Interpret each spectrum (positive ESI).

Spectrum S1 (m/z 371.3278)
strong (>30%): 268.2633 [C17H34NO+]
medium (5-30%): 81.0699 [C6H9+] 93.0698 [C7H9+] 95.0854 [C7H11+] 107.0855 [C8H11+] 109.1012 [C8H13+] 121.1011 123.1167 [C9H15+] 129.0546 [C6H9O3+] 135.1168 [C10H15+] 147.0651 149.1324 [C11H17+] 159.1167 [C12H15+] 161.1323 [C12H17+] 269.2667 353.2835
weak (<5%): 101.0597 105.0698 111.0440 119.0855 [C9H11+] 133.1011 [C10H13+] 147.1167 [C11H15+]
Assignment: Ion formula C21H43N2O3+; adduct and structure open. A better scan would help confirm this. Retention time: 347 s.

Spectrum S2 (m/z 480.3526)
strong (>30%): 194.1174 [C11H16NO2+] 453.3066
medium (5-30%): 58.0654 [C3H8N+] 70.0651 [C4H8N+] 157.0970 166.1225 [C10H16NO+] 175.1076 184.1331 [C10H18NO2+] 212.1279 [C11H18NO3+] 255.1701 271.1651 323.6775 340.2223 368.2541
weak (<5%): 69.0699 126.1277 182.1175 186.1124 [C9H16NO3+] 206.1021 279.2063 283.1649 462.3419
Assignment: Likely formula C24H49NO8 ([M+H]+, ion C24H50NO8+). A better scan would help confirm this. Retention time: 343 s.

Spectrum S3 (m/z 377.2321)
strong (>30%): 86.0600 95.0491 [C6H7O+] 103.0866 123.0440 [C7H7O2+] 223.1692 [C14H23O2+] 359.2229 377.2318 [precursor]
medium (5-30%): 69.0700 [C5H9+] 81.0699 [C6H9+] 93.0699 [C7H9+] 95.0855 [C7H11+] 107.0855 [C8H11+] 109.1013 [C8H13+] 119.0855 [C9H11+] 121.1010 145.1011 [C11H13+] 155.0707 [C8H11O3+] 205.1584 [C14H21O+] 253.1949 [C19H25+] 281.1903 [C20H25O+] 309.1851 [C21H25O2+] 327.1949 [C21H27O3+]
Assignment: Likely formula C22H32O5 ([M+H]+, ion C22H33O5+). Class: Prenol lipids. Retention time: 341 s.

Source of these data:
Organism: Alternaria
Acquired on: Q Exactive
Sample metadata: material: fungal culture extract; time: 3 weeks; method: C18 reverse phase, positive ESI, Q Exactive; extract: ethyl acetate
Data set: Chemical and Genetic Fungal Diversity
